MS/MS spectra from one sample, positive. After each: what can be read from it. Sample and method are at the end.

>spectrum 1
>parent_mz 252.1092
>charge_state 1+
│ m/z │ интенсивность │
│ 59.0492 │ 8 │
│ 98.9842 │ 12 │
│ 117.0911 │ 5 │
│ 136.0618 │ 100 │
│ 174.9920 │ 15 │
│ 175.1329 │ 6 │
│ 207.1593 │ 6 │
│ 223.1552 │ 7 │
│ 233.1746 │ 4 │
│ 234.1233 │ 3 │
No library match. Formula: undetermined. Small ions: 136.0618 C5H6N5+, 117.0911 C6H13O2+, 59.0492 C3H7O+. Possible markers: 136.0618 (protonated adenine). RT 1.7 min.

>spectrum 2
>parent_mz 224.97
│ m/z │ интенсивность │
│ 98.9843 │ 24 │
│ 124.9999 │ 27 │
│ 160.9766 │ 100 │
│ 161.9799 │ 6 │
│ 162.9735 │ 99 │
Reads as inorganic or metal-containing ion. RT 3.1 min.

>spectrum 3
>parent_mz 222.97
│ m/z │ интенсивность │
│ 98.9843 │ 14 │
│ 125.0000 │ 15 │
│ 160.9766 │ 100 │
Probably not a sample metabolite as such: calcium adduct ion, CaC8H6NO2Cl+. RT 3.0 min.

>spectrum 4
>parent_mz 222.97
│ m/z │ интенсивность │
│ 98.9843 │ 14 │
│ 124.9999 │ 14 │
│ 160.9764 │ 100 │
Probably not a sample metabolite as such: calcium adduct ion, CaC8H6NO2Cl+. RT 3.9 min.

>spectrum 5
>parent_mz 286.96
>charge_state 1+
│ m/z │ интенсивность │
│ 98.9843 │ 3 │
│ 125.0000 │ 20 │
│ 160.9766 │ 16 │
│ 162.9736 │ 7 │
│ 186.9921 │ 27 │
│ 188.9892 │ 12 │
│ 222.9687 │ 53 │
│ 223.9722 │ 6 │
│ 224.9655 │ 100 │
Reads as inorganic or metal-containing ion. RT 2.2 min.

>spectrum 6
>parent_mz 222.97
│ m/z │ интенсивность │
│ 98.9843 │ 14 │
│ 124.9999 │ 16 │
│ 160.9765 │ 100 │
Probably not a sample metabolite as such: calcium adduct ion, CaC8H6NO2Cl+. RT 1.0 min.

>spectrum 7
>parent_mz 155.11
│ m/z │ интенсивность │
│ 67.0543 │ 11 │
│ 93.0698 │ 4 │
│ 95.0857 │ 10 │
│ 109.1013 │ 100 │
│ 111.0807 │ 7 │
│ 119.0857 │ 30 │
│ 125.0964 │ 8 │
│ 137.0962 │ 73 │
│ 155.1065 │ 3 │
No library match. Formula: undetermined. RT 0.3 min.

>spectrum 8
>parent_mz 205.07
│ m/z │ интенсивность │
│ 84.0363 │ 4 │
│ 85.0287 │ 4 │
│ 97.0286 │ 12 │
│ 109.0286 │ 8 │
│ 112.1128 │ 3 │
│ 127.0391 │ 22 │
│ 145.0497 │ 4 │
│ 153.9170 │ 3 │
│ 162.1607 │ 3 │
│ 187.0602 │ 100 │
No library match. Formula: undetermined. Small ions: 127.0391 C6H7O3+, 97.0286 C5H5O2+. RT 2.4 min.

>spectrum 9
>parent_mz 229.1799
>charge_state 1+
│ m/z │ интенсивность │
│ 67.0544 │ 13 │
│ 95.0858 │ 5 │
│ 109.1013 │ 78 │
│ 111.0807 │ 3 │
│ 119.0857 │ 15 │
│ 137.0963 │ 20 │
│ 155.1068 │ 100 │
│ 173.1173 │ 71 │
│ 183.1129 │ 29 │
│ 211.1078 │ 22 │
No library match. Formula: undetermined. Small ions: 173.1173 C9H17O3+, 155.1068 C9H15O2+, 109.1013 C8H13+, 95.0858 C7H11+, 67.0544 C5H7+. RT 3.3 min.

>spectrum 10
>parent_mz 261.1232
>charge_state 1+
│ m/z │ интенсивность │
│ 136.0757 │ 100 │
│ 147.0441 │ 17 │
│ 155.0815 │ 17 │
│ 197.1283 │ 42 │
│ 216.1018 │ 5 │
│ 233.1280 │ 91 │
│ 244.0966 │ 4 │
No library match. Formula: undetermined. Small ions: 155.0815 C7H11N2O2+, 136.0757 C8H10NO+. Possible markers: 136.0757 (tyrosine immonium). RT 4.0 min.

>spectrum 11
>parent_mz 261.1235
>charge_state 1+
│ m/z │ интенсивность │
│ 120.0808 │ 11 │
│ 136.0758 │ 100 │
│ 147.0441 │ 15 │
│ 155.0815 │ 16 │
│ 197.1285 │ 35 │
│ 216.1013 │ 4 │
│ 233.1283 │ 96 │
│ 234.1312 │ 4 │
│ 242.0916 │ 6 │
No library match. Formula: undetermined. Small ions: 155.0815 C7H11N2O2+, 136.0758 C8H10NO+, 120.0808 C8H10N+. Possible markers: 136.0758 (tyrosine immonium). RT 3.6 min.

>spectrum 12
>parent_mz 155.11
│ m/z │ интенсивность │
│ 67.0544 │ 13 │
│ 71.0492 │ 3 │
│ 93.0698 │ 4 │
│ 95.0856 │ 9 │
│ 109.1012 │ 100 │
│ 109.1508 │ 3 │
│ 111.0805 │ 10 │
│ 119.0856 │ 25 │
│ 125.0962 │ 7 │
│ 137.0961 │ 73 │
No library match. Formula: undetermined. RT 2.3 min.

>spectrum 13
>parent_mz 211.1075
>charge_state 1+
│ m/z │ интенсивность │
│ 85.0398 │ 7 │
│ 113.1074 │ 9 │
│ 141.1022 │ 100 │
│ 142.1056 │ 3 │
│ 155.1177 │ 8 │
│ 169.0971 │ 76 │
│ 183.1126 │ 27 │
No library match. Formula: undetermined. Small ions: 169.0971 C8H13N2O2+, 155.1177 C8H15N2O+, 141.1022 C7H13N2O+, 113.1074 C6H13N2+, 85.0398 C3H5N2O+. RT 2.6 min.

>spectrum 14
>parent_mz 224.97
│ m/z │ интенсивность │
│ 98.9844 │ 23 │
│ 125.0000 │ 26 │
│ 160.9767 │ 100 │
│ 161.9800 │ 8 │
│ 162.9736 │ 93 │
Reads as inorganic or metal-containing ion. RT 0.2 min.

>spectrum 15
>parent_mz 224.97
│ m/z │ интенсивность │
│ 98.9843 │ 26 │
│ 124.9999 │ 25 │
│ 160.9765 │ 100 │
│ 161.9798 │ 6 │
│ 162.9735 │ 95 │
Reads as inorganic or metal-containing ion. RT 0.9 min.

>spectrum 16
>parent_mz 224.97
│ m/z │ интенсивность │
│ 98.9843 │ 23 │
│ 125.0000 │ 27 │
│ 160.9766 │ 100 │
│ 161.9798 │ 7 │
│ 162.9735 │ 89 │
Reads as inorganic or metal-containing ion. RT 2.8 min.

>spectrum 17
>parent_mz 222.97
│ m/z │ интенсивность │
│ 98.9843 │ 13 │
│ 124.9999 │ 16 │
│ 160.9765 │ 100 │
Probably not a sample metabolite as such: calcium adduct ion, CaC8H6NO2Cl+. RT 2.0 min.

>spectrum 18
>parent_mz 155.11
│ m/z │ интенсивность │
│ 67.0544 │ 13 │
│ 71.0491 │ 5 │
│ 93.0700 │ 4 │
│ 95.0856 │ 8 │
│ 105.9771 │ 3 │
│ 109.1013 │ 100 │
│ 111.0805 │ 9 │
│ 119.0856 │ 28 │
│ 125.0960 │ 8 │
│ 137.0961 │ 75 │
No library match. Formula: undetermined. RT 1.7 min.

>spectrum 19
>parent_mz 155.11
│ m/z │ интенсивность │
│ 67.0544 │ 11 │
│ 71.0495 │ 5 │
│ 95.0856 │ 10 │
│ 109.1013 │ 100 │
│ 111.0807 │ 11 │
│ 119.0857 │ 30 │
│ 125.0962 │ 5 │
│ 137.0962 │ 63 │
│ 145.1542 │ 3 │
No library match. Formula: undetermined. RT 3.3 min.

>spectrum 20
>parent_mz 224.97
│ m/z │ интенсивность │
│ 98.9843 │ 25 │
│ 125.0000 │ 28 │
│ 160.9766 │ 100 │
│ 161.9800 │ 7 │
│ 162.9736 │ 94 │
Reads as inorganic or metal-containing ion. RT 2.0 min.

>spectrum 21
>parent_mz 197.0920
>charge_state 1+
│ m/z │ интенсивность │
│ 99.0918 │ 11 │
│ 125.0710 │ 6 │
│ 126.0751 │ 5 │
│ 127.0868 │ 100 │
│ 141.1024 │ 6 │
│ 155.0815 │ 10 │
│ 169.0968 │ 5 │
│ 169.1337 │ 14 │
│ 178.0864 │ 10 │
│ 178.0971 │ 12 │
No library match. Formula: undetermined. Small ions: 169.0968 C8H13N2O2+, 155.0815 C7H11N2O2+, 141.1024 C7H13N2O+, 127.0868 C6H11N2O+, 125.0710 C6H9N2O+, 99.0918 C5H11N2+. RT 1.2 min.

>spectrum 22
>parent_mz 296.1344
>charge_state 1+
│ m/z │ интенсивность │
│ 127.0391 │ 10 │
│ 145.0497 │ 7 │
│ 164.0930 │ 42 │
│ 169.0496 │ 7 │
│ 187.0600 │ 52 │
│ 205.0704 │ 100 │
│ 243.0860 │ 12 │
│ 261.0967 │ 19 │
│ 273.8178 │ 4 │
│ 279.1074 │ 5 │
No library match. Formula: undetermined. Small ions: 164.0930 C7H10N5+, 145.0497 C6H9O4+. RT 2.4 min.

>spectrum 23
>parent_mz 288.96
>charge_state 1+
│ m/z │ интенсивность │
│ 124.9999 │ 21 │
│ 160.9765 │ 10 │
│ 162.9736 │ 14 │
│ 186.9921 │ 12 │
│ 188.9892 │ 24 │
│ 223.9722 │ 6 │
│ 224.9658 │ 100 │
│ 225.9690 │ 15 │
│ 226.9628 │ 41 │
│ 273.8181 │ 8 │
Reads as inorganic or metal-containing ion. RT 3.5 min.

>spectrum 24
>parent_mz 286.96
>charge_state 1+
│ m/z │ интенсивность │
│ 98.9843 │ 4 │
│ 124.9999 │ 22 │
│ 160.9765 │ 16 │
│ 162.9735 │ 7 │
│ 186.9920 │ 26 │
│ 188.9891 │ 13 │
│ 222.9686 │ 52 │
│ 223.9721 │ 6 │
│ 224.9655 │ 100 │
Reads as inorganic or metal-containing ion. RT 0.1 min.

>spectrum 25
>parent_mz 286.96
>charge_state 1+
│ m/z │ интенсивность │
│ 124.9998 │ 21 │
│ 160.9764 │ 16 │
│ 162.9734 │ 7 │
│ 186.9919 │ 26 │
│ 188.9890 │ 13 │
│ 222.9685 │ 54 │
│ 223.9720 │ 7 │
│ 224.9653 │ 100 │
Reads as inorganic or metal-containing ion. RT 2.7 min.

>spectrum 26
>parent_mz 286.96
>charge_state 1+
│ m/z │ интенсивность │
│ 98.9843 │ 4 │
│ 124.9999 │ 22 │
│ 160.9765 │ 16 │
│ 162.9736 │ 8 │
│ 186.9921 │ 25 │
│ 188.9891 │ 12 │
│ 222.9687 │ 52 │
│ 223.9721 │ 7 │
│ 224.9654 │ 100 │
Reads as inorganic or metal-containing ion. RT 3.0 min.

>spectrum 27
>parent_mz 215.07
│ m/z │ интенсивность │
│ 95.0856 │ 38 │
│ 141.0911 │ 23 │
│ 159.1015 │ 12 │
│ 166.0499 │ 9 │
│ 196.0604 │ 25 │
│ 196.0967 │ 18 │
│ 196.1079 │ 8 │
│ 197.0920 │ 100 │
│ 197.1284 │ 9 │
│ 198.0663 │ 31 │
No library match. Formula: undetermined. Small ions: 141.0911 C8H13O2+. RT 1.2 min.

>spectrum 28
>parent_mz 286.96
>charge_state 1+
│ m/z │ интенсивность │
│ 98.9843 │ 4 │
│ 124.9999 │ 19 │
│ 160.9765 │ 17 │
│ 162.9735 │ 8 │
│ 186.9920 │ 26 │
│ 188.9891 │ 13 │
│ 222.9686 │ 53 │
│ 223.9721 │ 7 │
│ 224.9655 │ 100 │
Reads as inorganic or metal-containing ion. RT 1.0 min.

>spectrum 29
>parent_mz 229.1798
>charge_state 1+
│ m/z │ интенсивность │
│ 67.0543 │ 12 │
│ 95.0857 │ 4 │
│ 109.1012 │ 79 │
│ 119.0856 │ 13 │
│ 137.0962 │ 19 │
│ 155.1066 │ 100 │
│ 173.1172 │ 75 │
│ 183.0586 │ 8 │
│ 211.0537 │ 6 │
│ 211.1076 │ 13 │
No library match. Formula: undetermined. Small ions: 173.1172 C9H17O3+, 155.1066 C9H15O2+, 109.1012 C8H13+, 67.0543 C5H7+. RT 1.7 min.

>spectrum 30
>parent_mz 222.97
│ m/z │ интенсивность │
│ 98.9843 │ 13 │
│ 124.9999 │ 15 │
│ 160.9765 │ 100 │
Probably not a sample metabolite as such: calcium adduct ion, CaC8H6NO2Cl+. RT 0.2 min.

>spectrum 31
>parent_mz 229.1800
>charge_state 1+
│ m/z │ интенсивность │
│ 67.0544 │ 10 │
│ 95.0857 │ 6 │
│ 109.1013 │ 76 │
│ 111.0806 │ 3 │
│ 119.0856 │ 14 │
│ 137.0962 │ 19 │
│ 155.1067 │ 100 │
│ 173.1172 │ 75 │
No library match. Formula: undetermined. Small ions: 173.1172 C9H17O3+, 155.1067 C9H15O2+, 109.1013 C8H13+, 95.0857 C7H11+, 67.0544 C5H7+. RT 0.3 min.

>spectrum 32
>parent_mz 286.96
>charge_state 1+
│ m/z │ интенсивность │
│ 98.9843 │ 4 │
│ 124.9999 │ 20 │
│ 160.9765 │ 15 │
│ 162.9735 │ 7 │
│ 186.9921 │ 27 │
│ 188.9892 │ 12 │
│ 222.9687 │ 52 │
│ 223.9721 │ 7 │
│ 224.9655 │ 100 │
Reads as inorganic or metal-containing ion. RT 4.1 min.

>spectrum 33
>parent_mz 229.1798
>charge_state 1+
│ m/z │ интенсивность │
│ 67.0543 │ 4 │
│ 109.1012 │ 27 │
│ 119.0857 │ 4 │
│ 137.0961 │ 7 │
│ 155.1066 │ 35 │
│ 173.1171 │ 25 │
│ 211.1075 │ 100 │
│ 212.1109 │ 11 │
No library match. Formula: undetermined. Small ions: 173.1171 C9H17O3+, 155.1066 C9H15O2+, 109.1012 C8H13+. RT 2.6 min.

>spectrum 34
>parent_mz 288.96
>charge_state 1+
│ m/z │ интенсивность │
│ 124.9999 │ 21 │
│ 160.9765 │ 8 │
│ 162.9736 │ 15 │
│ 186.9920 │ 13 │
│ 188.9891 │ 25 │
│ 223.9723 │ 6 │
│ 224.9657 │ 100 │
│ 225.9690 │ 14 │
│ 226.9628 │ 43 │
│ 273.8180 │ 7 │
Reads as inorganic or metal-containing ion. RT 1.6 min.

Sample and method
Source given for the study: Bacteria
Instrument: LTQ Orbitrap
Sample metadata: material: fermentation extract (cells and resin, ethyl acetate); strain: isolate KP128; method: LTQ Orbitrap positive mode; medium: ISP-2 broth with sea salt
Study: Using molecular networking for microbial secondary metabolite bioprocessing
